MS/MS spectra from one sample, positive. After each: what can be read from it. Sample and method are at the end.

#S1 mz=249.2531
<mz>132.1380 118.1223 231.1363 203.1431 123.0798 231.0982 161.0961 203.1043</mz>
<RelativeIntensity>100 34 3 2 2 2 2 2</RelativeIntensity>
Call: Low-mass fragments fit 132.1380 C7H18NO+, 118.1223 C6H16NO+. Formula: undetermined. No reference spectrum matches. Retention time: 33.2 min.

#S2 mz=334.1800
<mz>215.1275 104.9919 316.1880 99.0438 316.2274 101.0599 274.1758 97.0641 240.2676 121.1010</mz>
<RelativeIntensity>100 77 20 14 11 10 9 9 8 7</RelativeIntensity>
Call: Low-mass fragments fit 121.1010 C9H13+, 101.0599 C5H9O2+, 99.0438 C5H7O2+. Formula: undetermined. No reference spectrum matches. Retention time: 33.3 min.

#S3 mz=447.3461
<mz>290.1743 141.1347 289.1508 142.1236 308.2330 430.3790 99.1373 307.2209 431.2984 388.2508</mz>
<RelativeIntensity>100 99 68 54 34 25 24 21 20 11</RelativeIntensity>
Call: Tentative composition C28H47O4+. This scan alone may not settle the call. Some main peaks are unassigned, so the spectrum may be mixed. Retention time: 33.4 min.

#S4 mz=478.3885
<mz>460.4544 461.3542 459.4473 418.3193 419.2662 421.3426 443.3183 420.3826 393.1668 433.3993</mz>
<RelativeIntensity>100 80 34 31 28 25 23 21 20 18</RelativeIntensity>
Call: Tentative composition C29H52NO4+. This scan alone may not settle the call. Retention time: 33.5 min.

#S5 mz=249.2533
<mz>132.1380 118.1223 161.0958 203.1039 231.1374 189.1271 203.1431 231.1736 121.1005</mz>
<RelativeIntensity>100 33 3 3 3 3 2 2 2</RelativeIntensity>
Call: Low-mass fragments fit 132.1380 C7H18NO+, 118.1223 C6H16NO+. Formula: undetermined. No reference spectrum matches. Retention time: 33.5 min.

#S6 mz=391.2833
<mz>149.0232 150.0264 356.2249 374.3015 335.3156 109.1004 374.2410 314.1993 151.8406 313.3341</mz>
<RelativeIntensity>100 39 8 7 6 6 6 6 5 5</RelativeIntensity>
<annotation>"C8H5O3+" "" "" "" "" "C8H13+" "" "" "" ""</annotation>
Call: Tentatively Dioctyl Phthalate, CCCCCCCCOC(=O)c1ccccc1C(=O)OCCCCCCCC or a related isomer (C24H38O4, [M+H]+). Class: Benzene and substituted derivatives. Estimated probability 0.56. Retention time: 33.5 min.
Structure candidates for C24H38O4 [M+H]+, most likely first: 6% Dioctyl Phthalate, CCCCCCCCOC(=O)c1ccccc1C(=O)OCCCCCCCC | 6% Diisooctyl phthalate, CC(C)CCCCCOC(=O)c1ccccc1C(=O)OCCCCCC(C)C | 5% Di-n-2-propylpentylphthalate, CCCC(CCC)COC(=O)c1ccccc1C(=O)OCC(CCC)CCC | 83% other

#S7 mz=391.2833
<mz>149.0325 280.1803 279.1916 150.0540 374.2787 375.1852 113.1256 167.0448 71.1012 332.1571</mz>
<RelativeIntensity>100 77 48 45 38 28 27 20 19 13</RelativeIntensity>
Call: Tentative composition C24H39O4+. This scan alone may not settle the call. Some main peaks are unassigned, so the spectrum may be mixed. Retention time: 33.6 min.

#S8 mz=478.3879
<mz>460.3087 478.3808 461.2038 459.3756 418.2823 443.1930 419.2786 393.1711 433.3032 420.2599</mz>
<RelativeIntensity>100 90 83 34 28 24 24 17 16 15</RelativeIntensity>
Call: Tentative composition C29H52NO4+. This scan alone may not settle the call. Some main peaks are unassigned, so the spectrum may be mixed. Retention time: 33.6 min.

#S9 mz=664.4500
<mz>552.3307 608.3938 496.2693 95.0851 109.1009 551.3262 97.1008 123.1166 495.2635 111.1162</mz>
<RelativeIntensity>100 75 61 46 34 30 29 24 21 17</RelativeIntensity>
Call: Low-mass fragments fit 123.1166 C9H15+, 111.1162 C8H15+, 109.1009 C8H13+, 97.1008 C7H13+, 95.0851 C7H11+. Formula: undetermined. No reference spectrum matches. Retention time: 33.7 min.

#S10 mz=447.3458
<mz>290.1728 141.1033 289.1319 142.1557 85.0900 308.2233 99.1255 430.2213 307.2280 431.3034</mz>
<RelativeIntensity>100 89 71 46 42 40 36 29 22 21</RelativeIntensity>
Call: Tentative composition C28H47O4+. This scan alone may not settle the call. Some main peaks are unassigned, so the spectrum may be mixed. Retention time: 33.8 min.

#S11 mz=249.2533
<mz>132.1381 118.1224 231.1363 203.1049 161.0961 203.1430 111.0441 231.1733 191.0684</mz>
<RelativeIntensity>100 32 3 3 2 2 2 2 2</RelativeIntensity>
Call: Low-mass fragments fit 132.1381 C7H18NO+, 118.1224 C6H16NO+. Formula: undetermined. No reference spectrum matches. Retention time: 33.8 min.

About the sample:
Organism or sample type: Homo sapiens
MS platform: LTQ Velos ETD
Clinical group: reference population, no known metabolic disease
Method: LC-MS/MS lipidomics positive mode
Material: blood plasma
Project: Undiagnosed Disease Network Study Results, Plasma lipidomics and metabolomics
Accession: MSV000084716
